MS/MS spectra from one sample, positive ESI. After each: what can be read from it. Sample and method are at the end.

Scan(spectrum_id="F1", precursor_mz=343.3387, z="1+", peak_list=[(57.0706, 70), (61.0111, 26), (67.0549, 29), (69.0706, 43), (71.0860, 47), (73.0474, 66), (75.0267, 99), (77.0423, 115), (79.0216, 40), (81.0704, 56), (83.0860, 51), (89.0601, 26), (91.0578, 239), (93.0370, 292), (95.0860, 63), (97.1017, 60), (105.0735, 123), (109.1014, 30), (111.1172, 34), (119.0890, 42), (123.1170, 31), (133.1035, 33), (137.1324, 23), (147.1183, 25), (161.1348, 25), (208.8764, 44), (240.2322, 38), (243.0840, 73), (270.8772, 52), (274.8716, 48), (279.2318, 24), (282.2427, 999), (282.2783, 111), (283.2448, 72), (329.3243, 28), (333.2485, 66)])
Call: Low-mass fragments fit 97.1017 C7H13+, 95.0860 C7H11+, 83.0860 C6H11+, 81.0704 C6H9+, 57.0706 C4H9+. No confident formula. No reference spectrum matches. Elutes at 2476 s.

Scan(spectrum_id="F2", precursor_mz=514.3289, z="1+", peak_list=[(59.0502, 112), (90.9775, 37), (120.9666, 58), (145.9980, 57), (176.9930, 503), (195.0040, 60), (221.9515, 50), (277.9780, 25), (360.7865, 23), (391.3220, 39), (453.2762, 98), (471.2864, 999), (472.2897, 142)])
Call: Probably LPE O-20:2, C25H50NO6P, as [M+Na]+. Confidence 0.70. Elutes at 2457 s.
Peak formulas, by exact mass: 59.0502: C3H7O+; 145.9980: C2H6NNaO3P+; 176.9930: C3H7NaO5P+; 195.0040: C3H9NaO6P+; 453.2762: C23H43NaO5P+; 471.2864: C23H45NaO6P+

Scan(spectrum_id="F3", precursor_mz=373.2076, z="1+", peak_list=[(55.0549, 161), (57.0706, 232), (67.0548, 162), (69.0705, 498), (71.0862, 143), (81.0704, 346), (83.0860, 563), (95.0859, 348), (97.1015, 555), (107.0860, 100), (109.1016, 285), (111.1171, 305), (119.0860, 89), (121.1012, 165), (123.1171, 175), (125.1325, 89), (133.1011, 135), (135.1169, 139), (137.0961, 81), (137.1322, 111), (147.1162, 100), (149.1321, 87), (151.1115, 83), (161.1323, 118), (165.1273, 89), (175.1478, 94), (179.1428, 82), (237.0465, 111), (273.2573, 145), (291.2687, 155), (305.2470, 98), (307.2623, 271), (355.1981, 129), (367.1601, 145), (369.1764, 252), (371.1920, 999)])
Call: Mass differences fit H2O to 355.1981. Candidate ion formulas, none certain: C16H29N4O6+ 0.79. The first would be C16H28N4O6 as [M+H]+. If C16H29N4O6+: peaks explained: 355.1981 C16H27N4O5+, 179.1428 C12H19O+, 175.1478 C13H19+, 165.1273 C11H17O+, 161.1323 C12H17+, 151.1115 C10H15O+, 149.1321 C11H17+, 147.1162 C11H15+, 137.1322 C10H17+, 137.0961 C9H13O+, 135.1169 C10H15+, 133.1011 C10H13+, 125.1325 C9H17+, 123.1171 C9H15+, 121.1012 C9H13+, 119.0860 C9H11+, 111.1171 C8H15+, 109.1016 C8H13+, 107.0860 C8H11+, 97.1015 C7H13+, 95.0859 C7H11+, 83.0860 C6H11+, 81.0704 C6H9+, 71.0862 C5H11+, 69.0705 C5H9+, 67.0548 C5H7+, 57.0706 C4H9+, 55.0549 C4H7+. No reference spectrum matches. Elutes at 2461 s.

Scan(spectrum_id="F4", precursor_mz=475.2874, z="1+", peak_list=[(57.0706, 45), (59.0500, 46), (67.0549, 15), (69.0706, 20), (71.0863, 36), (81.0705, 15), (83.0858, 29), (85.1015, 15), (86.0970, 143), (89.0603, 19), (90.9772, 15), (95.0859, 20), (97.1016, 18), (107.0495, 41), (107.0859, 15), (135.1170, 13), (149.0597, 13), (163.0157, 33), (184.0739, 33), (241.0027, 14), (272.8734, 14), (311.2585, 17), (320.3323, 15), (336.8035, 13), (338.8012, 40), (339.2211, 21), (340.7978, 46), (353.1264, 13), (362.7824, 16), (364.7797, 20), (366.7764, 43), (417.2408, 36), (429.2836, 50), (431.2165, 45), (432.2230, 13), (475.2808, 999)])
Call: Mass differences fit CH2O2 to 429.2836. Low-mass fragments fit 135.1170 C10H15+, 107.0859 C8H11+, 107.0495 C7H7O+, 97.1016 C7H13+, 95.0859 C7H11+, 89.0603 C4H9O2+, 86.0970 C5H12N+, 85.1015 C6H13+, 83.0858 C6H11+, 81.0705 C6H9+, 71.0863 C5H11+, 69.0706 C5H9+, 67.0549 C5H7+, 57.0706 C4H9+. No confident formula. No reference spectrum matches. Elutes at 2455 s.

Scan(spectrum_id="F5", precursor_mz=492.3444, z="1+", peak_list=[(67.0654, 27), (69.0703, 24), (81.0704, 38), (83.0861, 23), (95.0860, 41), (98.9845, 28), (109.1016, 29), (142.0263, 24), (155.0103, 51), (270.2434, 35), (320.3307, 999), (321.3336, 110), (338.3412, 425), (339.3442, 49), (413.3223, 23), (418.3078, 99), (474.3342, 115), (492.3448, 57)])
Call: Probably LPE O-20:2, C25H50NO6P, as [M+H]+. Confidence 0.87. Elutes at 2467 s.
Peak formulas, by exact mass: 95.0860: C7H11+; 155.0103: C3H8O5P+; 320.3307: C22H42N+; 338.3412: C22H44NO+; 418.3078: C22H45NO4P+; 474.3342: C25H49NO5P+; 492.3448: precursor

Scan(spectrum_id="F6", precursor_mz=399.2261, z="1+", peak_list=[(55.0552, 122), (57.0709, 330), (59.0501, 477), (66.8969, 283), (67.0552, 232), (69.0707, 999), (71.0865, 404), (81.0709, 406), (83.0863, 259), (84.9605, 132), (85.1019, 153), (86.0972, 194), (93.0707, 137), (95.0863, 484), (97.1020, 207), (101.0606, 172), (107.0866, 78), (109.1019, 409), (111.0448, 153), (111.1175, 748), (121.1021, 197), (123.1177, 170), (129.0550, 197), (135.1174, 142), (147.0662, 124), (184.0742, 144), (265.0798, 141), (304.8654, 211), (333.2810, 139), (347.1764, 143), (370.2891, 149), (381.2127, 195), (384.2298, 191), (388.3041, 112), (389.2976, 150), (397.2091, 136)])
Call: Low-mass fragments fit 135.1174 C10H15+, 129.0550 C6H9O3+, 123.1177 C9H15+, 121.1021 C9H13+, 111.1175 C8H15+, 111.0448 C6H7O2+, 109.1019 C8H13+, 101.0606 C5H9O2+, 97.1020 C7H13+, 95.0863 C7H11+, 93.0707 C7H9+, 86.0972 C5H12N+, 85.1019 C6H13+, 83.0863 C6H11+, 69.0707 C5H9+. Candidate ion formulas, none certain: C23H31N2O4+ 0.24. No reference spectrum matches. Elutes at 2458 s.

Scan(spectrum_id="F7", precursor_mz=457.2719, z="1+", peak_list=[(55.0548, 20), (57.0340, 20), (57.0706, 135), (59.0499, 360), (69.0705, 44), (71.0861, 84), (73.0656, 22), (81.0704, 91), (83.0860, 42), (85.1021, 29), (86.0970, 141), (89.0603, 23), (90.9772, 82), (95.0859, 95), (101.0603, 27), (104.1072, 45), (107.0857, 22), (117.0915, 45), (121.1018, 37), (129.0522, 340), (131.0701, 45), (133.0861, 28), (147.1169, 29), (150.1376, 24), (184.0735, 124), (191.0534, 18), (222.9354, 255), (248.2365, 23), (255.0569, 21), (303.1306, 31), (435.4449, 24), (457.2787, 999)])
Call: Low-mass fragments fit 147.1169 C11H15+, 133.0861 C6H13O3+, 121.1018 C9H13+, 117.0915 C6H13O2+, 107.0857 C8H11+, 104.1072 C5H14NO+, 101.0603 C5H9O2+, 95.0859 C7H11+, 89.0603 C4H9O2+, 86.0970 C5H12N+, 85.1021 C6H13+, 83.0860 C6H11+, 81.0704 C6H9+, 73.0656 C4H9O+, 71.0861 C5H11+, 69.0705 C5H9+, 59.0499 C3H7O+, 57.0706 C4H9+, 57.0340 C3H5O+, 55.0548 C4H7+. No confident formula. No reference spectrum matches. Elutes at 2452 s.

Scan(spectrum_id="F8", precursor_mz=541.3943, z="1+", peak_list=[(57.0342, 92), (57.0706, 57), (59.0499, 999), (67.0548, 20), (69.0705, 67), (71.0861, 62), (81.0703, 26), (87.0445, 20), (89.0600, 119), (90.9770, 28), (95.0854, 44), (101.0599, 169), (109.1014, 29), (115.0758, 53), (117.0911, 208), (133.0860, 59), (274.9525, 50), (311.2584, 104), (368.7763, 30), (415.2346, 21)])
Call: [M+H]+ of C27H56O10; best candidate, uncertain: PPG (9), CC(O)COC(C)COC(C)COC(C)COC(C)COC(C)COC(C)COC(C)COC(C)CO. Confidence 0.61. Elutes at 2472 s.
Chance of each structure for C27H56O10 [M+H]+: PPG (9), CC(O)COC(C)COC(C)COC(C)COC(C)COC(C)COC(C)COC(C)COC(C)CO (61%); none of these (39%)
Peak formulas, by exact mass: 57.0342: C3H5O+; 57.0706: C4H9+; 59.0499: C3H7O+; 69.0705: C5H9+; 71.0861: C5H11+; 89.0600: C4H9O2+; 95.0854: C7H11+; 101.0599: C5H9O2+; 115.0758: C6H11O2+; 117.0911: C6H13O2+; 133.0860: C6H13O3+

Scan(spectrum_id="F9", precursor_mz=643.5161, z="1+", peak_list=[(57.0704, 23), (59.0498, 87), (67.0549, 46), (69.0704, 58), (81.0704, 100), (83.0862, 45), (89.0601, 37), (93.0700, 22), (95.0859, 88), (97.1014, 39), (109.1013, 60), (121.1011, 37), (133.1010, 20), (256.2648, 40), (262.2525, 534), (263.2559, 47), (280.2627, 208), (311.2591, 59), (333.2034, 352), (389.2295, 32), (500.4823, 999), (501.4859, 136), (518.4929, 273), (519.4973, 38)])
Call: Tentatively CCCCCCCCCC=CCCC=CC(O)C(COP(=O)(O)CCN)NC(=O)CCCCCCCCCCCCCCC or a related isomer (C36H71N2O5P, [M+H]+). Likely class: Sphingolipids. Confidence 0.52. Elutes at 2476 s.
Chance of each structure for C36H71N2O5P [M+H]+: CCCCCCCCCC=CCCC=CC(O)C(COP(=O)(O)CCN)NC(=O)CCCCCCCCCCCCCCC (37%); none of these (63%)
Peak formulas, by exact mass: 59.0498: C3H7O+; 67.0549: C5H7+; 69.0704: C5H9+; 81.0704: C6H9+; 83.0862: C6H11+; 95.0859: C7H11+; 109.1013: C8H13+; 262.2525: C18H32N+; 500.4823: C34H62NO+; 518.4929: C34H64NO2+

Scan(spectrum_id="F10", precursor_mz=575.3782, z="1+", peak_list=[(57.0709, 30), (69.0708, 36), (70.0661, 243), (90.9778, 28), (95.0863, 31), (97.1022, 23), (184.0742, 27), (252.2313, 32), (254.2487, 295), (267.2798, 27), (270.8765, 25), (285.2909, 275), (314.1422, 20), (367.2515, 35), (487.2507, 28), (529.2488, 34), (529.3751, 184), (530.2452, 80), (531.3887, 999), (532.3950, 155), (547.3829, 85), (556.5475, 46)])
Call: Mass differences fit CO2 to 531.3887, CH2O2 to 529.3751. No confident formula. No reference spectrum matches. Elutes at 2456 s.

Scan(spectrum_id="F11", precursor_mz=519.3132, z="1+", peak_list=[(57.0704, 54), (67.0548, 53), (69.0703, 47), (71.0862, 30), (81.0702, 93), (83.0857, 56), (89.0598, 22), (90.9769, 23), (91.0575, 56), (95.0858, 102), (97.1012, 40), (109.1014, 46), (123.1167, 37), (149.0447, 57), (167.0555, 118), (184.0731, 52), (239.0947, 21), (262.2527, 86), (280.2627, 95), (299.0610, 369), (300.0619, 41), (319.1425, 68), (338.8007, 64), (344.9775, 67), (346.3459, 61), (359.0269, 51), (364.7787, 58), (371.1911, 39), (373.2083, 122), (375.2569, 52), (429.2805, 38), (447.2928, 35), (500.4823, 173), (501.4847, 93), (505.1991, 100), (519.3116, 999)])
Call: Reads as siloxane background ion. A better scan would help confirm this. Confidence 0.93. Elutes at 2466 s.

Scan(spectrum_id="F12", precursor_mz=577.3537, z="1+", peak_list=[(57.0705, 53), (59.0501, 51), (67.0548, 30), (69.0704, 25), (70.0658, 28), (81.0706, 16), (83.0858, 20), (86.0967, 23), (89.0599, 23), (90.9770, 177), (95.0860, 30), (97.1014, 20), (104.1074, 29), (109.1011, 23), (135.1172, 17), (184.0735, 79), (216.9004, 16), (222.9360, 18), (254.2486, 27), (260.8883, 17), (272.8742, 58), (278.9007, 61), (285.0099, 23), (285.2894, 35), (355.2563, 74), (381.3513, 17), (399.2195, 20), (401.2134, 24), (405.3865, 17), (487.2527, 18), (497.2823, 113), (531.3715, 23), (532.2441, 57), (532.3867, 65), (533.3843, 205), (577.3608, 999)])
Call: Low-mass fragments fit 135.1172 C10H15+, 109.1011 C8H13+, 104.1074 C5H14NO+, 97.1014 C7H13+, 95.0860 C7H11+, 89.0599 C4H9O2+, 86.0967 C5H12N+, 83.0858 C6H11+, 81.0706 C6H9+, 70.0658 C4H8N+, 69.0704 C5H9+, 67.0548 C5H7+, 57.0705 C4H9+. No confident formula. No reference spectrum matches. Elutes at 2462 s.

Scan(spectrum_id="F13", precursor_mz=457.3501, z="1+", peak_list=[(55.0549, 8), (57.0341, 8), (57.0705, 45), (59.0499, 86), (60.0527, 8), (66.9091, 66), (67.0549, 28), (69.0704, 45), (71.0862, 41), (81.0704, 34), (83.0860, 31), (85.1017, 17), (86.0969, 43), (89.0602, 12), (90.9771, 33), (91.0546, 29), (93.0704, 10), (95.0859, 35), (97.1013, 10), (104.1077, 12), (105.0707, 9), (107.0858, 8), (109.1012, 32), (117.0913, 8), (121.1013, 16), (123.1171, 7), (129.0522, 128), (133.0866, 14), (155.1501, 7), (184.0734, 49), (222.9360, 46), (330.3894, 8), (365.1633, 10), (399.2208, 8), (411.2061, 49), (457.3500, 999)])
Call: Low-mass fragments fit 133.0866 C6H13O3+, 123.1171 C9H15+, 121.1013 C9H13+, 117.0913 C6H13O2+, 109.1012 C8H13+, 107.0858 C8H11+, 105.0707 C8H9+, 104.1077 C5H14NO+, 97.1013 C7H13+, 95.0859 C7H11+, 93.0704 C7H9+, 91.0546 C7H7+, 89.0602 C4H9O2+, 86.0969 C5H12N+, 85.1017 C6H13+, 83.0860 C6H11+, 81.0704 C6H9+, 71.0862 C5H11+, 69.0704 C5H9+, 67.0549 C5H7+, 59.0499 C3H7O+, 57.0705 C4H9+, 57.0341 C3H5O+, 55.0549 C4H7+. Often a marker: 91.0546 (benzyl or tropylium); isomers are possible. No confident formula. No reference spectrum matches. Elutes at 2474 s.

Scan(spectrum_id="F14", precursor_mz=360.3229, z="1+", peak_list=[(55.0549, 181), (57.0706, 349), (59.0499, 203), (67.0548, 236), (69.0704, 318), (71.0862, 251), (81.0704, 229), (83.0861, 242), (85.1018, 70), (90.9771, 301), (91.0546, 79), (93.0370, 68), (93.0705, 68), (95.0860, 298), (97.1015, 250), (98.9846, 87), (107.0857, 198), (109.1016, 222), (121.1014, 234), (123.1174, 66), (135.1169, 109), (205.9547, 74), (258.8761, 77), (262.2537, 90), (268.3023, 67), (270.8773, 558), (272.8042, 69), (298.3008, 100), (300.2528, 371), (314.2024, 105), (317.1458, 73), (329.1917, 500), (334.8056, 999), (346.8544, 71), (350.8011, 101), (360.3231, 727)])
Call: Ion formula probably C22H43NNaO+. Another ion of the same compound would help confirm this. Confidence 0.74. Elutes at 2465 s.
Peak formulas, by exact mass: 55.0549: C4H7+; 57.0706: C4H9+; 59.0499: C3H7O+; 67.0548: C5H7+; 69.0704: C5H9+; 71.0862: C5H11+; 81.0704: C6H9+; 83.0861: C6H11+; 85.1018: C6H13+; 91.0546: C7H7+; 93.0705: C7H9+; 95.0860: C7H11+; 97.1015: C7H13+; 107.0857: C8H11+; 109.1016: C8H13+; 121.1014: C9H13+; 123.1174: C9H15+; 135.1169: C10H15+; 262.2537: C18H32N+; 360.3231: precursor

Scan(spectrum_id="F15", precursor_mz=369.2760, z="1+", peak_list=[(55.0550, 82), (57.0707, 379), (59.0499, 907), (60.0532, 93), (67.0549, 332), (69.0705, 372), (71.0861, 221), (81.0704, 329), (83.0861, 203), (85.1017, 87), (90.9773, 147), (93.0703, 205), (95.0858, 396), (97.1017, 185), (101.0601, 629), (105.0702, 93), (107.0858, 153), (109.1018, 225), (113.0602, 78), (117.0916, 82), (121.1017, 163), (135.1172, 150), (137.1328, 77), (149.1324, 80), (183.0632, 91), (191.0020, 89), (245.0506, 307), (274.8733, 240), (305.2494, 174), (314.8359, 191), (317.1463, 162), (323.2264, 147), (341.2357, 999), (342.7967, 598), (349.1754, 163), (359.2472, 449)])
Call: Low-mass fragments fit 149.1324 C11H17+, 137.1328 C10H17+, 135.1172 C10H15+, 121.1017 C9H13+, 117.0916 C6H13O2+, 113.0602 C6H9O2+, 109.1018 C8H13+, 107.0858 C8H11+, 105.0702 C8H9+, 101.0601 C5H9O2+, 97.1017 C7H13+, 95.0858 C7H11+, 93.0703 C7H9+, 85.1017 C6H13+, 83.0861 C6H11+, 81.0704 C6H9+, 71.0861 C5H11+, 69.0705 C5H9+, 67.0549 C5H7+, 59.0499 C3H7O+, 57.0707 C4H9+, 55.0550 C4H7+. No confident formula. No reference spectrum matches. Elutes at 2463 s.

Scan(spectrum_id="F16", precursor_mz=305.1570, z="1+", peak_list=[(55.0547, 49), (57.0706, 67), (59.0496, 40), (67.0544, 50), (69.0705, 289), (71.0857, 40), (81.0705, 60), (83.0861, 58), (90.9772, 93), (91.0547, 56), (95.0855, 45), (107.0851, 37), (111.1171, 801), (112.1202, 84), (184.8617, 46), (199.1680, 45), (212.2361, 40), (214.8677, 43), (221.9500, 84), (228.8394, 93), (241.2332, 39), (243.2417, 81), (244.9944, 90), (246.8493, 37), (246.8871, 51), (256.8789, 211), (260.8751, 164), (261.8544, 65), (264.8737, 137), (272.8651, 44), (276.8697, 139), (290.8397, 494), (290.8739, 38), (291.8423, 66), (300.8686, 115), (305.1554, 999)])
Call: Low-mass fragments fit 111.1171 C8H15+, 95.0855 C7H11+, 91.0547 C7H7+, 83.0861 C6H11+, 81.0705 C6H9+, 69.0705 C5H9+, 67.0544 C5H7+, 57.0706 C4H9+, 55.0547 C4H7+. No confident formula. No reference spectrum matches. Elutes at 2462 s.

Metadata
Sample origin: Bathymodiolus azoricus
Instrument: Q Exactive
Preparation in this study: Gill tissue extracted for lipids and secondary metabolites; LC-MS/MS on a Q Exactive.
Material: gill tissue
Dataset: Bathymodiolus comp
Tags: metabolomics
